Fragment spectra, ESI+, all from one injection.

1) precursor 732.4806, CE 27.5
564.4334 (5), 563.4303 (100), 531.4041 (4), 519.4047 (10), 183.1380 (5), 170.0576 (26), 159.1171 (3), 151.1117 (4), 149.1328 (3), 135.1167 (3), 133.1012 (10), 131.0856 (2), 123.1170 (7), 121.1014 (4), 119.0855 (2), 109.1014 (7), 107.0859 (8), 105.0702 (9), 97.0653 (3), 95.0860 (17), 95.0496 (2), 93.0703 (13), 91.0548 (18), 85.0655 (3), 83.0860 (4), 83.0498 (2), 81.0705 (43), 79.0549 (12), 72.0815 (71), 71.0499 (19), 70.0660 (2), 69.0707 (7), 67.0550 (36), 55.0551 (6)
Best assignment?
Likely formula C38H70NO10P ([M+H]+, ion C38H71NO10P+).
Assigned peaks: 55.0551 = C4H7+ | 67.0550 = C5H7+ | 69.0707 = C5H9+ | 71.0499 = C4H7O+ | 72.0815 = C4H10N+ | 79.0549 = C6H7+ | 81.0705 = C6H9+ | 83.0860 = C6H11+ | 91.0548 = C7H7+ | 93.0703 = C7H9+ | 95.0860 = C7H11+ | 105.0702 = C8H9+ | 107.0859 = C8H11+ | 109.1014 = C8H13+ | 121.1014 = C9H13+ | 123.1170 = C9H15+ | 133.1012 = C10H13+ | 151.1117 = C10H15O+ | 170.0576 = C4H13NO4P+ | 183.1380 = C11H19O2+ | 519.4047 = C32H55O5+ | 563.4303 = C34H59O6+ (C4H12NO4P lost)

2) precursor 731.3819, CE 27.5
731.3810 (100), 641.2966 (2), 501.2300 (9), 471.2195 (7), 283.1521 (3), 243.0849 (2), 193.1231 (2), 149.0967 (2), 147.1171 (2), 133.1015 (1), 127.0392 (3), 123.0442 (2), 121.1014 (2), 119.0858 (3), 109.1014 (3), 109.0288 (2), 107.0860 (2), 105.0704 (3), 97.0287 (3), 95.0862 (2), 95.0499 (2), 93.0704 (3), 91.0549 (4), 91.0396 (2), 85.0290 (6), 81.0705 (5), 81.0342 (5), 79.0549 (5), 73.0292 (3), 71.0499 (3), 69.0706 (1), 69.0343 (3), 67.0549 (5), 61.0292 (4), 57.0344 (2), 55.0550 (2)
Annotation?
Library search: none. Formula: undetermined. By mass alone: 147.1171 C11H15+, 133.1015 C10H13+, 127.0392 C6H7O3+, 123.0442 C7H7O2+, 121.1014 C9H13+, 119.0858 C9H11+, 109.1014 C8H13+, 109.0288 C6H5O2+, 107.0860 C8H11+, 97.0287 C5H5O2+.

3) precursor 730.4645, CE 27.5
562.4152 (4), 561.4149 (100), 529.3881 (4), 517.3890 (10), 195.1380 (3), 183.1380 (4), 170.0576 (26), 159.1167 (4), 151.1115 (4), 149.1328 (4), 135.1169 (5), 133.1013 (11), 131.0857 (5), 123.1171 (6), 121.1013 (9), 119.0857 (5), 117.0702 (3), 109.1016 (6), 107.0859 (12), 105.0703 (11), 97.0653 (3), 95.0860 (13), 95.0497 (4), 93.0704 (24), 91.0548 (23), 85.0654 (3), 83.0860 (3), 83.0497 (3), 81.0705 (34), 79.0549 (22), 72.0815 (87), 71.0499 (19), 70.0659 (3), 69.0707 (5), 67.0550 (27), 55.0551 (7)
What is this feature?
Tentatively the lipid PC 30:4;O2 (C38H69NO10P, [M]+). The call may need more than this one scan.
Assigned peaks: 55.0551 = C4H7+ | 67.0550 = C5H7+ | 69.0707 = C5H9+ | 71.0499 = C4H7O+ | 72.0815 = C4H10N+ | 79.0549 = C6H7+ | 81.0705 = C6H9+ | 91.0548 = C7H7+ | 93.0704 = C7H9+ | 95.0860 = C7H11+ | 105.0703 = C8H9+ | 107.0859 = C8H11+ | 109.1016 = C8H13+ | 119.0857 = C9H11+ | 121.1013 = C9H13+ | 123.1171 = C9H15+ | 131.0857 = C10H11+ | 133.1013 = C10H13+ | 135.1169 = C10H15+ | 149.1328 = C11H17+ | 151.1115 = C10H15O+ | 159.1167 = C12H15+ | 170.0576 = C4H13NO4P+ | 183.1380 = C11H19O2+ | 517.3890 = C32H53O5+ | 529.3881 = C33H53O5+ | 561.4149 = C34H57O6+ (C4H12NO4P lost)

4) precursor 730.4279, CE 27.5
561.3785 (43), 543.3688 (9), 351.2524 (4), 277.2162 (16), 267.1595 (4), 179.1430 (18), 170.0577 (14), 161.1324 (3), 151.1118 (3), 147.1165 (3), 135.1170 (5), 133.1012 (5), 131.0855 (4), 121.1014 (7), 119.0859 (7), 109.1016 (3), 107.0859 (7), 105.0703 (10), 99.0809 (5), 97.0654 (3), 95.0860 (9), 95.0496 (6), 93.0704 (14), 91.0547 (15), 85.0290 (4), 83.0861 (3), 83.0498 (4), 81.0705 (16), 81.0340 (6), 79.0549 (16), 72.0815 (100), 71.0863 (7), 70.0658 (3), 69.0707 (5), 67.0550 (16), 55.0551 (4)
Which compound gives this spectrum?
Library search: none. Formula: undetermined. By mass alone: 135.1170 C10H15+, 121.1014 C9H13+, 119.0859 C9H11+, 107.0859 C8H11+, 105.0703 C8H9+, 95.0496 C6H7O+.

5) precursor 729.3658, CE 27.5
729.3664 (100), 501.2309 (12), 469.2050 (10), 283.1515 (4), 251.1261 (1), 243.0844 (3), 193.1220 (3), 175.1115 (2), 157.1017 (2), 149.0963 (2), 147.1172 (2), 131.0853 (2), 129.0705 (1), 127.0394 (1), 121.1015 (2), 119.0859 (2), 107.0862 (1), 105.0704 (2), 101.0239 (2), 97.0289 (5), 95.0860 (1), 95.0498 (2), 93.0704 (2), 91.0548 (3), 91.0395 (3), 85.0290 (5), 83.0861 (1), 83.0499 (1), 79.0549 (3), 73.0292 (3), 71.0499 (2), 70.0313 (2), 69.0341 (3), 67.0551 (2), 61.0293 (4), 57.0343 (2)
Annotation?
Ion formula probably C34H58NaO15+.
Assigned peaks: 57.0343 = C3H5O+ | 61.0293 = C2H5O2+ | 67.0551 = C5H7+ | 69.0341 = C4H5O+ | 71.0499 = C4H7O+ | 73.0292 = C3H5O2+ | 79.0549 = C6H7+ | 83.0499 = C5H7O+ | 83.0861 = C6H11+ | 85.0290 = C4H5O2+ | 91.0395 = C3H7O3+ | 91.0548 = C7H7+ | 93.0704 = C7H9+ | 95.0498 = C6H7O+ | 95.0860 = C7H11+ | 97.0289 = C5H5O2+ | 101.0239 = C4H5O3+ | 105.0704 = C8H9+ | 107.0862 = C8H11+ | 119.0859 = C9H11+ | 121.1015 = C9H13+ | 127.0394 = C6H7O3+ | 129.0705 = C10H9+ | 131.0853 = C10H11+ | 147.1172 = C11H15+ | 149.0963 = C10H13O+ | 157.1017 = C12H13+ | 175.1115 = C12H15O+ | 193.1220 = C12H17O2+ | 243.0844 = C9H16NaO6+ | 251.1261 = C12H20NaO4+ | 283.1515 = C13H24NaO5+ | 469.2050 = C21H34NaO10+ | 501.2309 = C22H38NaO11+ | 729.3664 = C34H58NaO15+ precursor

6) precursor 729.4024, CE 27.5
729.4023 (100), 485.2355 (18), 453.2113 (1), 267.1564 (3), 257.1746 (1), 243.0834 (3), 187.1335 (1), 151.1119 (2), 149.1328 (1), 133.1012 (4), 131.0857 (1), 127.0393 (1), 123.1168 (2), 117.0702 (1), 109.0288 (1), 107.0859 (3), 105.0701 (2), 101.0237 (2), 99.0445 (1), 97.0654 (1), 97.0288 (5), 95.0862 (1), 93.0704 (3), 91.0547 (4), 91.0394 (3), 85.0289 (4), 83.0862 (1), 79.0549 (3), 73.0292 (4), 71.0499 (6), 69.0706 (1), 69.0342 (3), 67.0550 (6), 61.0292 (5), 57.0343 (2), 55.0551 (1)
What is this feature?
Likely formula C35H62O14 ([M+Na]+, ion C35H62NaO14+).
Assigned peaks: 55.0551 = C4H7+ | 57.0343 = C3H5O+ | 61.0292 = C2H5O2+ | 67.0550 = C5H7+ | 69.0342 = C4H5O+ | 69.0706 = C5H9+ | 71.0499 = C4H7O+ | 73.0292 = C3H5O2+ | 79.0549 = C6H7+ | 83.0862 = C6H11+ | 85.0289 = C4H5O2+ | 91.0394 = C3H7O3+ | 91.0547 = C7H7+ | 93.0704 = C7H9+ | 95.0862 = C7H11+ | 97.0288 = C5H5O2+ | 97.0654 = C6H9O+ | 99.0445 = C5H7O2+ | 101.0237 = C4H5O3+ | 105.0701 = C8H9+ | 107.0859 = C8H11+ | 109.0288 = C6H5O2+ | 117.0702 = C9H9+ | 123.1168 = C9H15+ | 127.0393 = C6H7O3+ | 131.0857 = C10H11+ | 133.1012 = C10H13+ | 149.1328 = C11H17+ | 151.1119 = C10H15O+ | 187.1335 = C10H19O3+ | 243.0834 = C9H16NaO6+ | 257.1746 = C14H25O4+ | 267.1564 = C13H24NaO4+ | 485.2355 = C22H38NaO10+ | 729.4023 = C35H62NaO14+ precursor

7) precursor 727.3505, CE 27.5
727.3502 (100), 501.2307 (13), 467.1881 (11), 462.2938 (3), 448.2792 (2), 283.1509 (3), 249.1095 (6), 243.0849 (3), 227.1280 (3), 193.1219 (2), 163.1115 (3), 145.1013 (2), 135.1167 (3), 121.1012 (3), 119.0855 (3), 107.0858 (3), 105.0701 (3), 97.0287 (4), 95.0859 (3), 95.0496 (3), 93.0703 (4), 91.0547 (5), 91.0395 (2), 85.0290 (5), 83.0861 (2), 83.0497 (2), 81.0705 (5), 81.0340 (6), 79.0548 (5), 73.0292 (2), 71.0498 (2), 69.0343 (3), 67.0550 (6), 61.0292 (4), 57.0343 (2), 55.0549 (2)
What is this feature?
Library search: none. Formula: undetermined. By mass alone: 163.1115 C11H15O+, 145.1013 C11H13+, 135.1167 C10H15+, 121.1012 C9H13+, 119.0855 C9H11+, 107.0858 C8H11+, 105.0701 C8H9+, 97.0287 C5H5O2+, 95.0859 C7H11+, 95.0496 C6H7O+, 93.0703 C7H9+, 91.0547 C7H7+. Possible markers: 91.0547 (benzyl or tropylium).

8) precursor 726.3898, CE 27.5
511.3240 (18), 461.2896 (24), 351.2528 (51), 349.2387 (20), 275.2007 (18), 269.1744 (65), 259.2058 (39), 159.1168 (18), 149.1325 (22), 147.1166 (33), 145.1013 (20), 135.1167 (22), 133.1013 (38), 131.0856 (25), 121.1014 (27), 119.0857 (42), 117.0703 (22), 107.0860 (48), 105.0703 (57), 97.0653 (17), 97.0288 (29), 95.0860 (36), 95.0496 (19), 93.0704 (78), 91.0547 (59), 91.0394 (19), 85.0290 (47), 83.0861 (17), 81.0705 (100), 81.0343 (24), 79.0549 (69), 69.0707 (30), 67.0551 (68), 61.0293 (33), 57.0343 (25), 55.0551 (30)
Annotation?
Ion formula probably C33H60NO16+.
Assigned peaks: 55.0551 = C4H7+ | 57.0343 = C3H5O+ | 61.0293 = C2H5O2+ | 67.0551 = C5H7+ | 69.0707 = C5H9+ | 79.0549 = C6H7+ | 81.0343 = C5H5O+ | 81.0705 = C6H9+ | 83.0861 = C6H11+ | 85.0290 = C4H5O2+ | 91.0394 = C3H7O3+ | 91.0547 = C7H7+ | 93.0704 = C7H9+ | 95.0496 = C6H7O+ | 95.0860 = C7H11+ | 97.0288 = C5H5O2+ | 97.0653 = C6H9O+ | 105.0703 = C8H9+ | 107.0860 = C8H11+ | 117.0703 = C9H9+ | 119.0857 = C9H11+ | 121.1014 = C9H13+ | 131.0856 = C10H11+ | 133.1013 = C10H13+ | 135.1167 = C10H15+ | 145.1013 = C11H13+ | 147.1166 = C11H15+ | 149.1325 = C11H17+ | 159.1168 = C12H15+ | 259.2058 = C18H27O+ | 269.1744 = C15H25O4+ | 275.2007 = C18H27O2+ | 351.2528 = C21H35O4+

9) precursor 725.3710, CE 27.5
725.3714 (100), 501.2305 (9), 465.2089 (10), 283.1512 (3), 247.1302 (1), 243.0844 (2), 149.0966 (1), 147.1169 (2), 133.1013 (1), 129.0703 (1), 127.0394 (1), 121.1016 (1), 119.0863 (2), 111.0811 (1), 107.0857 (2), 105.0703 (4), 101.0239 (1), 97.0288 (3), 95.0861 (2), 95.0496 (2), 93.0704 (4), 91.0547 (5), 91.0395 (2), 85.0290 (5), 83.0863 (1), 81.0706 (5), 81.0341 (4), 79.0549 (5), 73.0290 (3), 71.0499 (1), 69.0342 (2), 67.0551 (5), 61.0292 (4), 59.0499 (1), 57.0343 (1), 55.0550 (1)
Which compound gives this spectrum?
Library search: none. Formula: undetermined. By mass alone: 149.0966 C10H13O+, 147.1169 C11H15+, 133.1013 C10H13+, 129.0703 C10H9+, 127.0394 C6H7O3+, 121.1016 C9H13+, 107.0857 C8H11+, 105.0703 C8H9+, 97.0288 C5H5O2+, 95.0496 C6H7O+.

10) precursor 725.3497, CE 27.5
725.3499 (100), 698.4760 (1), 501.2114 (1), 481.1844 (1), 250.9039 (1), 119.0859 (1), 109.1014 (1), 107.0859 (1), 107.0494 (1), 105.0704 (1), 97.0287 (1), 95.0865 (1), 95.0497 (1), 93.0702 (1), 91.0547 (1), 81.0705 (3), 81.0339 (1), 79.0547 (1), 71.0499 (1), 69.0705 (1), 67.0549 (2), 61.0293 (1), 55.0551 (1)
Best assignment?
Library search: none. Formula: undetermined. By mass alone: 119.0859 C9H11+, 109.1014 C8H13+, 107.0859 C8H11+, 107.0494 C7H7O+, 97.0287 C5H5O2+, 93.0702 C7H9+, 91.0547 C7H7+, 81.0339 C5H5O+. Possible markers: 91.0547 (benzyl or tropylium).

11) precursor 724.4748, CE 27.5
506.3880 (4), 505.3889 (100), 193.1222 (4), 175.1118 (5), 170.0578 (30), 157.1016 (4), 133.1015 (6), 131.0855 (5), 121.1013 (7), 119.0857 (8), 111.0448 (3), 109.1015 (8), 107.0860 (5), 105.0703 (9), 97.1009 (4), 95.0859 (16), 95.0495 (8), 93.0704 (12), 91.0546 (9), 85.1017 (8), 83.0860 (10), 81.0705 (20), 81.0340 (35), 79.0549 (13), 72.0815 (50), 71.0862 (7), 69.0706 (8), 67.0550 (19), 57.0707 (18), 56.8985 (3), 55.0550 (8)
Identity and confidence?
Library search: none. Formula: undetermined. By mass alone: 133.1015 C10H13+, 121.1013 C9H13+, 119.0857 C9H11+, 109.1015 C8H13+, 105.0703 C8H9+, 95.0859 C7H11+, 95.0495 C6H7O+, 91.0546 C7H7+, 85.1017 C6H13+.

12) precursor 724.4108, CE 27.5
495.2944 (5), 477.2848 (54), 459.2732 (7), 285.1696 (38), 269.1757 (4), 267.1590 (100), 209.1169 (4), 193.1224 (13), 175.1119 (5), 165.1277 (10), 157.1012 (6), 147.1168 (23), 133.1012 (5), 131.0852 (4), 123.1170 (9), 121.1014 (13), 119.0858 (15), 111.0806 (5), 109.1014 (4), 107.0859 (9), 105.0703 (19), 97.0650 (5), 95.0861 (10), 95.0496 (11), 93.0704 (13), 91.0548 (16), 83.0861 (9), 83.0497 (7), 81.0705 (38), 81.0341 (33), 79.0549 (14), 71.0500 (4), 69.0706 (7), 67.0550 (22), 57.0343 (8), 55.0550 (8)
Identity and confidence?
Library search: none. Formula: undetermined. By mass alone: 165.1277 C11H17O+, 157.1012 C12H13+, 147.1168 C11H15+, 133.1012 C10H13+, 123.1170 C9H15+, 121.1014 C9H13+, 119.0858 C9H11+, 107.0859 C8H11+, 105.0703 C8H9+, 97.0650 C6H9O+, 95.0496 C6H7O+.

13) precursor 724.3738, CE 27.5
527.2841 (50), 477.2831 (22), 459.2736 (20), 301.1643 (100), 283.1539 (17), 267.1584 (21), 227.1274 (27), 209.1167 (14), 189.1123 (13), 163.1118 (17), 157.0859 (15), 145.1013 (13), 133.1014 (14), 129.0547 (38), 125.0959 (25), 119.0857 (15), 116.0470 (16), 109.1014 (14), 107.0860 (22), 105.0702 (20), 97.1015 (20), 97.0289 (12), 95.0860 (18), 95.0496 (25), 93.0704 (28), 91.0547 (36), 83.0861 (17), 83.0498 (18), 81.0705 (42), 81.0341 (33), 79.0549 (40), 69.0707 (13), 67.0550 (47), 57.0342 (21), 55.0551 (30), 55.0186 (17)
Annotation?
Likely formula C33H54O16 ([M+NH4]+, ion C33H58NO16+).
Assigned peaks: 55.0186 = C3H3O+ | 55.0551 = C4H7+ | 57.0342 = C3H5O+ | 67.0550 = C5H7+ | 69.0707 = C5H9+ | 79.0549 = C6H7+ | 81.0341 = C5H5O+ | 81.0705 = C6H9+ | 83.0498 = C5H7O+ | 83.0861 = C6H11+ | 91.0547 = C7H7+ | 93.0704 = C7H9+ | 95.0496 = C6H7O+ | 95.0860 = C7H11+ | 97.0289 = C5H5O2+ | 97.1015 = C7H13+ | 105.0702 = C8H9+ | 107.0860 = C8H11+ | 109.1014 = C8H13+ | 119.0857 = C9H11+ | 125.0959 = C8H13O+ | 129.0547 = C6H9O3+ | 133.1014 = C10H13+ | 145.1013 = C11H13+ | 157.0859 = C8H13O3+ | 163.1118 = C11H15O+ | 189.1123 = C9H17O4+ | 209.1167 = C12H17O3+ | 227.1274 = C12H19O4+ | 267.1584 = C15H23O4+ | 283.1539 = C15H23O5+ | 301.1643 = C15H25O6+ | 527.2841 = C27H43O10+ (C6H15NO6 lost)

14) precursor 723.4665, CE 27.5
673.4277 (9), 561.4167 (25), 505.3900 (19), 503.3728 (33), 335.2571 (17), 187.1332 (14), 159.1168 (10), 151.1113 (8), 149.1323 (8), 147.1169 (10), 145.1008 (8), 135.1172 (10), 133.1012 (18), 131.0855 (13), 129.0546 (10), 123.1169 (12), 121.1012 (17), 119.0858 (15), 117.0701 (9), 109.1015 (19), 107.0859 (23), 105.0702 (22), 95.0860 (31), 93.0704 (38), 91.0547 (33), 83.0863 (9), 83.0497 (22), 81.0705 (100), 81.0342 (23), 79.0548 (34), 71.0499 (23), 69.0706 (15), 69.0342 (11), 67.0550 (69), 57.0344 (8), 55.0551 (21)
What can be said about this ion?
Ion formula probably C40H67O11+.
Assigned peaks: 55.0551 = C4H7+ | 57.0344 = C3H5O+ | 67.0550 = C5H7+ | 69.0342 = C4H5O+ | 69.0706 = C5H9+ | 71.0499 = C4H7O+ | 79.0548 = C6H7+ | 81.0342 = C5H5O+ | 81.0705 = C6H9+ | 83.0497 = C5H7O+ | 83.0863 = C6H11+ | 91.0547 = C7H7+ | 93.0704 = C7H9+ | 95.0860 = C7H11+ | 105.0702 = C8H9+ | 107.0859 = C8H11+ | 109.1015 = C8H13+ | 117.0701 = C9H9+ | 119.0858 = C9H11+ | 121.1012 = C9H13+ | 123.1169 = C9H15+ | 129.0546 = C6H9O3+ | 131.0855 = C10H11+ | 133.1012 = C10H13+ | 135.1172 = C10H15+ | 145.1008 = C11H13+ | 147.1169 = C11H15+ | 149.1323 = C11H17+ | 151.1113 = C10H15O+ | 159.1168 = C12H15+ | 187.1332 = C10H19O3+ | 335.2571 = C21H35O3+ | 503.3728 = C31H51O5+ | 505.3900 = C31H53O5+ | 561.4167 = C34H57O6+ (C6H10O5 lost)

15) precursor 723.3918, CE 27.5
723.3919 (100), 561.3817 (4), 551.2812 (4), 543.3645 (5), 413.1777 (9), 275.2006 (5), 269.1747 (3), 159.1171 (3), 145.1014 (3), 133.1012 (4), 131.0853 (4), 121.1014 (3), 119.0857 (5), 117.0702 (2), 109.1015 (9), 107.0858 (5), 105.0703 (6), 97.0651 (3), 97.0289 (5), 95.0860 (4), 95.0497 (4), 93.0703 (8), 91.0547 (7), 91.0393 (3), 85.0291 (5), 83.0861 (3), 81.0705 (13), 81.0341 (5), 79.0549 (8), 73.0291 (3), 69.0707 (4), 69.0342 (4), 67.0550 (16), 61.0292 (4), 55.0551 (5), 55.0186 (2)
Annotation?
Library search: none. Formula: undetermined. By mass alone: 159.1171 C12H15+, 145.1014 C11H13+, 133.1012 C10H13+, 131.0853 C10H11+, 121.1014 C9H13+, 119.0857 C9H11+, 117.0702 C9H9+, 109.1015 C8H13+, 107.0858 C8H11+, 105.0703 C8H9+, 97.0651 C6H9O+, 97.0289 C5H5O2+, 93.0703 C7H9+, 91.0393 C3H7O3+.

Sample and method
Species named by the depositors: Cheniella glauca
MS platform: Q Exactive
Dataset: Reference metabolome of Cheniella glauca, several tissues, redundant spectra removed
